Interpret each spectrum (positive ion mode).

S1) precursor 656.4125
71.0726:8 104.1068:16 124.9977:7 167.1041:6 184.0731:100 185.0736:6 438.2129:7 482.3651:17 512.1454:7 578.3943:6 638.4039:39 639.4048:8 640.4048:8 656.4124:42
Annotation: Ion formula probably C31H63NO11P+. A better scan would help confirm this. RT = 2.3 min.
Ranked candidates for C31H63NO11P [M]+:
- CCCCCCCCCCCCCCCC(=O)OC(COC1OC(CC)C(O)C(O)C1O)COP(=O)(O)OCC[N+](C)(C)C 0.12
- something else 0.88
Annotated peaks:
- 656.4124: C31H63NO11P+ (precursor)
- 638.4039: C31H61NO10P+ (loss of H2O)
- 104.1068: C5H14NO+

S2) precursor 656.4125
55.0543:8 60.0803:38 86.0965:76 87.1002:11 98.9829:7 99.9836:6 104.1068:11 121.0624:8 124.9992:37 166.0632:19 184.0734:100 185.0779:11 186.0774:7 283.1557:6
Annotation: Ion formula probably C31H63NO11P+. RT = 2.3 min.
Annotated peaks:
- 166.0632: C5H13NO3P+
- 124.9992: C2H6O4P+
- 104.1068: C5H14NO+
- 86.0965: C5H12N+
- 60.0803: C3H10N+
- 55.0543: C4H7+

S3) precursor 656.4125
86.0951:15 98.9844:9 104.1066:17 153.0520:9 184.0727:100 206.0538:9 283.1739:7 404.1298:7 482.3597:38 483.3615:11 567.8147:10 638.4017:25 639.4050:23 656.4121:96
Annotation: Ion formula probably C31H63NO11P+. RT = 2.3 min.
Ranked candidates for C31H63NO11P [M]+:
- CCCCCCCCCCCCCCCC(=O)OC(COC1OC(CC)C(O)C(O)C1O)COP(=O)(O)OCC[N+](C)(C)C 0.15
- something else 0.85
Annotated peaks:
- 656.4121: C31H63NO11P+ (precursor)
- 638.4017: C31H61NO10P+ (loss of H2O)
- 482.3597: C24H53NO6P+
- 404.1298: C13H27NO11P+
- 283.1739: C12H27O7+
- 104.1066: C5H14NO+
- 98.9844: H4O4P+

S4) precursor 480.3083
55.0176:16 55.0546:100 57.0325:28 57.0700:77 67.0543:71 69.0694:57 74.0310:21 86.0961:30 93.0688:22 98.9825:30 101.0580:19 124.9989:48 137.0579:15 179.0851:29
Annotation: Tentatively the lipid LPE 18:1 (C23H46NO7P, [M+H]+). RT = 2.4 min.
Annotated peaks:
- 179.0851: C14H11+
- 124.9989: C2H6O4P+
- 86.0961: C5H12N+
- 69.0694: C5H9+
- 67.0543: C5H7+
- 57.0700: C4H9+
- 57.0325: C3H5O+
- 55.0546: C4H7+
- 55.0176: C3H3O+

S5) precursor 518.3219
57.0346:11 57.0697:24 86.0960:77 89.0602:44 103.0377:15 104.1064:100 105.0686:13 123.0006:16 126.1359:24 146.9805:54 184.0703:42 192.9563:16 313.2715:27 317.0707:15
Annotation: Likely the lipid LPC 16:0 (C24H50NO7P, [M+Na]+). RT = 2.4 min.
Annotated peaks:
- 104.1064: C5H14NO+
- 86.0960: C5H12N+
- 57.0697: C4H9+

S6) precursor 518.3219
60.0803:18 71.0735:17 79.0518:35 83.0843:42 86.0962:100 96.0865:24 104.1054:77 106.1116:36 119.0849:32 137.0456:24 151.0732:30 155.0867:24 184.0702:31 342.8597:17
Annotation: Likely the lipid LPC 16:0 (C24H50NO7P, [M+Na]+). RT = 2.4 min.
Annotated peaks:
- 151.0732: C7H12NaO2+
- 119.0849: C9H11+
- 86.0962: C5H12N+
- 60.0803: C3H10N+

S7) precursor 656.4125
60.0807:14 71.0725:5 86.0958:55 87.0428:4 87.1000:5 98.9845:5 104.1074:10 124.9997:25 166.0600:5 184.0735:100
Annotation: Ion formula probably C31H63NO11P+. RT = 2.4 min.
Annotated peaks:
- 124.9997: C2H6O4P+
- 104.1074: C5H14NO+
- 98.9845: H4O4P+
- 86.0958: C5H12N+
- 60.0807: C3H10N+

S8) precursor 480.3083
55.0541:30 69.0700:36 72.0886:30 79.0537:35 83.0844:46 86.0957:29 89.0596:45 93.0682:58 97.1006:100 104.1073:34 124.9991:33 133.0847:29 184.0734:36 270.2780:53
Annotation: Ion formula probably C23H47NO7P+. RT = 2.4 min.
Annotated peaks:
- 270.2780: C17H36NO+
- 124.9991: C2H6O4P+
- 104.1073: C5H14NO+
- 97.1006: C7H13+
- 89.0596: C4H9O2+
- 86.0957: C5H12N+
- 79.0537: C6H7+
- 69.0700: C5H9+
- 55.0541: C4H7+

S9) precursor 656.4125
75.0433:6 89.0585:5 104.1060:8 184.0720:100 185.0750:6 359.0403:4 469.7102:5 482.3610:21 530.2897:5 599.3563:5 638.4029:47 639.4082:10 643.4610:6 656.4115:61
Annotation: Ion formula probably C31H63NO11P+. A better scan would help confirm this. RT = 2.4 min.
Ranked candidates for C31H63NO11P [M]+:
- CCCCCCCCCCCCCCCC(=O)OC(COC1OC(CC)C(O)C(O)C1O)COP(=O)(O)OCC[N+](C)(C)C 0.12
- something else 0.88
Annotated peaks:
- 656.4115: C31H63NO11P+ (precursor)
- 638.4029: C31H61NO10P+ (loss of H2O)
- 599.3563: C28H56O11P+ (loss of C3H7N)
- 482.3610: C24H53NO6P+
- 104.1060: C5H14NO+
- 75.0433: C3H7O2+

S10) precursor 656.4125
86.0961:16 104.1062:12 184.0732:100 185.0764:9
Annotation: Ion formula probably C31H63NO11P+. RT = 2.4 min.
Annotated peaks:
- 104.1062: C5H14NO+
- 86.0961: C5H12N+

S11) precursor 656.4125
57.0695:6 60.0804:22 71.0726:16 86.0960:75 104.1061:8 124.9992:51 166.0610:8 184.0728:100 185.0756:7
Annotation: Ion formula probably C31H63NO11P+. RT = 2.4 min.
Annotated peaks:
- 124.9992: C2H6O4P+
- 104.1061: C5H14NO+
- 86.0960: C5H12N+
- 60.0804: C3H10N+
- 57.0695: C4H9+

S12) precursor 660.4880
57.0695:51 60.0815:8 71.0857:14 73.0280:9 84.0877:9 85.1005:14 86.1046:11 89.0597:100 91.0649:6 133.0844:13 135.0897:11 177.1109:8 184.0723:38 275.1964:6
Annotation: Fragments with one fitting formula: 89.0597 C4H9O2+, 85.1005 C6H13+, 73.0280 C3H5O2+, 71.0857 C5H11+, 60.0815 C3H10N+, 57.0695 C4H9+. No formula scored well. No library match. RT = 2.4 min

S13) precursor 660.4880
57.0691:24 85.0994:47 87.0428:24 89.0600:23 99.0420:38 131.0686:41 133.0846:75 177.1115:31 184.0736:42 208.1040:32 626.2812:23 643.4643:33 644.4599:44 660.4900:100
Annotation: Fragments with one fitting formula: 89.0600 C4H9O2+, 57.0691 C4H9+. No formula scored well. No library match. RT = 2.4 min

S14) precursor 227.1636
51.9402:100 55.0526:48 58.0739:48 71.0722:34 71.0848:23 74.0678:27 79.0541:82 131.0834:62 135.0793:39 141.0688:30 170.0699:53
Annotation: Fragments with one fitting formula: 79.0541 C6H7+, 71.0848 C5H11+. No formula scored well. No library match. RT = 2.4 min

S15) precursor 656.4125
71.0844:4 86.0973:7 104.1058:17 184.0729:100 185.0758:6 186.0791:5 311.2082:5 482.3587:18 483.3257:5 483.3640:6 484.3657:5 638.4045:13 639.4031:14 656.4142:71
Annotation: Ion formula probably C31H63NO11P+. A better scan would help confirm this. RT = 2.5 min.
Ranked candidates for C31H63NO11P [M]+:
- CCCCCCCCCCCCCCCC(=O)OC(COC1OC(CC)C(O)C(O)C1O)COP(=O)(O)OCC[N+](C)(C)C 0.11
- something else 0.89
Annotated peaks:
- 656.4142: C31H63NO11P+ (precursor)
- 638.4045: C31H61NO10P+ (loss of H2O)
- 484.3657: C27H50NO6+
- 482.3587: C24H53NO6P+
- 86.0973: C5H12N+

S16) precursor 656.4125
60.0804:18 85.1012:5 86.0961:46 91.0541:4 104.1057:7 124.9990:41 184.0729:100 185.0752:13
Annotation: Ion formula probably C31H63NO11P+. RT = 2.5 min.
Annotated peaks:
- 124.9990: C2H6O4P+
- 91.0541: C7H7+
- 86.0961: C5H12N+
- 85.1012: C6H13+
- 60.0804: C3H10N+

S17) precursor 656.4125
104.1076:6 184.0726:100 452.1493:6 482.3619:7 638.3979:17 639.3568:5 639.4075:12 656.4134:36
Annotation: Ion formula probably C31H63NO11P+. A better scan would help confirm this. RT = 2.5 min.
Ranked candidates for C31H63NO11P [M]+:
- CCCCCCCCCCCCCCCC(=O)OC(COC1OC(CC)C(O)C(O)C1O)COP(=O)(O)OCC[N+](C)(C)C 0.11
- something else 0.89
Annotated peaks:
- 656.4134: C31H63NO11P+ (precursor)
- 482.3619: C24H53NO6P+
- 104.1076: C5H14NO+

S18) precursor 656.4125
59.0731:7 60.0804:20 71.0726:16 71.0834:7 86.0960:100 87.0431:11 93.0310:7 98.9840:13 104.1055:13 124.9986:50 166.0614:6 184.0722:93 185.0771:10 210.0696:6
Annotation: Ion formula probably C31H63NO11P+. RT = 2.5 min.
Annotated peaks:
- 98.9840: H4O4P+
- 87.0431: C4H7O2+
- 86.0960: C5H12N+
- 60.0804: C3H10N+

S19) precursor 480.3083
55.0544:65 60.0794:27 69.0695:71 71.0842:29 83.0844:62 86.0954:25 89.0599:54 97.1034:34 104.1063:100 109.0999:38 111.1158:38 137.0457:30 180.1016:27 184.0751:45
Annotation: Ion formula probably C23H47NO7P+. Class: Glycerophospholipids. RT = 2.5 min.
Annotated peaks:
- 180.1016: C10H14NO2+
- 111.1158: C8H15+
- 104.1063: C5H14NO+
- 89.0599: C4H9O2+
- 86.0954: C5H12N+
- 69.0695: C5H9+
- 55.0544: C4H7+

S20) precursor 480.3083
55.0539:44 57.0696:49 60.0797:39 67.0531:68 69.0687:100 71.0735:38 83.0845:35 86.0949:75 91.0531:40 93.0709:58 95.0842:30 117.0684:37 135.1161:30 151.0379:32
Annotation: Ion formula probably C23H47NO7P+. RT = 2.5 min

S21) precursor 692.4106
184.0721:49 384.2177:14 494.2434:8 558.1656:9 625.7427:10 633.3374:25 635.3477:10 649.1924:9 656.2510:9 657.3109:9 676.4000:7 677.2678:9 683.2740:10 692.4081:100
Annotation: Precursor loses C3H9N to 633.3374. No formula scored well. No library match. RT = 2.5 min

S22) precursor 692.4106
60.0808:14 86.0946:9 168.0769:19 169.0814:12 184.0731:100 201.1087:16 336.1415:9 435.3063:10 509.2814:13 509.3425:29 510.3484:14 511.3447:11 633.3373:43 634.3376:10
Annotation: Ion C34H63NO11P+, likely [M+H]+ of C34H62NO11P; structure open. Class: Glycerophospholipids. A better scan would help confirm this. RT = 2.5 min.
Annotated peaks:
- 633.3373: C31H54O11P+ (loss of C3H9N)
- 336.1415: C10H27NO9P+
- 60.0808: C3H10N+

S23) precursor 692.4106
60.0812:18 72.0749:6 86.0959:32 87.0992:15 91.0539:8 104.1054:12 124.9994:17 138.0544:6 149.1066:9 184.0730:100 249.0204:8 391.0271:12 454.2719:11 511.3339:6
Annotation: Ion C34H63NO11P+, likely [M+H]+ of C34H62NO11P; structure open. Class: Glycerophospholipids. RT = 2.5 min.
Annotated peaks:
- 511.3339: C32H48O3P+
- 454.2719: C24H41NO5P+
- 138.0544: C7H8NO2+
- 124.9994: C2H6O4P+
- 91.0539: C7H7+
- 86.0959: C5H12N+
- 60.0812: C3H10N+

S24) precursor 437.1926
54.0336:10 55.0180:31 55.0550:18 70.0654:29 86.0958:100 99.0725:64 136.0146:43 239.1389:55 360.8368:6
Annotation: Fragments with one fitting formula: 86.0958 C5H12N+, 70.0654 C4H8N+, 55.0550 C4H7+, 55.0180 C3H3O+, 54.0336 C3H4N+. No formula scored well. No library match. RT = 2.5 min

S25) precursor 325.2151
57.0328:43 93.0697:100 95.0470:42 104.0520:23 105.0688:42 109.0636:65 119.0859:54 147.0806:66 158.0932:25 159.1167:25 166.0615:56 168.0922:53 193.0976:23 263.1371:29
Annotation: Tentatively Etonogestrel, C#CC1(O)CCC2C3CCC4=CC(=O)CCC4C3C(=C)CC21CC or a related isomer (C22H28O2, [M+H]+). RT = 2.5 min

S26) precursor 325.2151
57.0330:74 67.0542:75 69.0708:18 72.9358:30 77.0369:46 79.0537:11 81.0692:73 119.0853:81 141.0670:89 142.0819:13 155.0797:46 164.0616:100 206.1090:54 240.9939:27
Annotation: Ion C22H29O2+, likely [M+H]+ of C22H28O2; structure open. A better scan would help confirm this. RT = 2.6 min.
Ranked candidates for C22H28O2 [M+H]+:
- Etonogestrel, C#CC1(O)CCC2C3CCC4=CC(=O)CCC4C3C(=C)CC21CC 0.05
- CCOC(=O)C=C(C)C=CC=C(C)C=Cc1c(C)ccc(C)c1C (in silico) 0.04
- COc1cc(C)c(C=CC(C)=CC=CC(C)=CC(C)=O)c(C)c1C 0.03
- something else 0.88
Annotated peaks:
- 206.1090: C16H14+•
- 164.0616: C13H8+•
- 119.0853: C9H11+
- 81.0692: C6H9+
- 79.0537: C6H7+
- 69.0708: C5H9+
- 67.0542: C5H7+
- 57.0330: C3H5O+

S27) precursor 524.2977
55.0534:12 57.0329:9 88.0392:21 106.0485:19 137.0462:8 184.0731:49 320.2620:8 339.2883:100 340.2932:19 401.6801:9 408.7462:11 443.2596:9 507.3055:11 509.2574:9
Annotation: Likely the lipid LPS 18:1 (C24H46NO9P, [M+H]+). RT = 2.6 min.
Annotated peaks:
- 339.2883: C21H39O3+
- 88.0392: C3H6NO2+
- 57.0329: C3H5O+
- 55.0534: C4H7+

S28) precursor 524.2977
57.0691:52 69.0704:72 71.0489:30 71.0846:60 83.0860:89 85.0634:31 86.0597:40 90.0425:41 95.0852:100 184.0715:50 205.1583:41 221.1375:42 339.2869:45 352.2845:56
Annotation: Ion C24H47NO9P+, likely [M+H]+ of C24H46NO9P; structure open. Class: Glycerophospholipids. A better scan would help confirm this. RT = 2.6 min.
Annotated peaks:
- 352.2845: C21H38NO3+
- 221.1375: C10H21O5+
- 205.1583: C14H21O+
- 95.0852: C7H11+
- 86.0597: C4H8NO+
- 83.0860: C6H11+
- 71.0846: C5H11+
- 71.0489: C4H7O+
- 69.0704: C5H9+
- 57.0691: C4H9+

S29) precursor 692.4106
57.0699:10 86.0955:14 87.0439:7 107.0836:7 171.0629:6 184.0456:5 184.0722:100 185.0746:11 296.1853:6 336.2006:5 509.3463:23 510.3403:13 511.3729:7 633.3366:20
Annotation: Ion C34H63NO11P+, likely [M+H]+ of C34H62NO11P; structure open. Class: Glycerophospholipids. A better scan would help confirm this. RT = 2.6 min.
Annotated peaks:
- 633.3366: C31H54O11P+ (loss of C3H9N)
- 511.3729: C26H56O7P+
- 510.3403: C28H48NO7+
- 509.3463: C29H49O7+
- 336.2006: C15H30NO7+
- 296.1853: C16H26NO4+
- 184.0456: C4H10NO7+
- 87.0439: C4H7O2+
- 86.0955: C5H12N+
- 57.0699: C4H9+

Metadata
Sample origin: Tunicata
Instrument: 6545 Q-TOF LC/MS
Preparation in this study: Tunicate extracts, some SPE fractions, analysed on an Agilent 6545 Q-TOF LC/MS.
Material: tunicate
Method: Agilent 6545 Q-TOF LC/MS
Study: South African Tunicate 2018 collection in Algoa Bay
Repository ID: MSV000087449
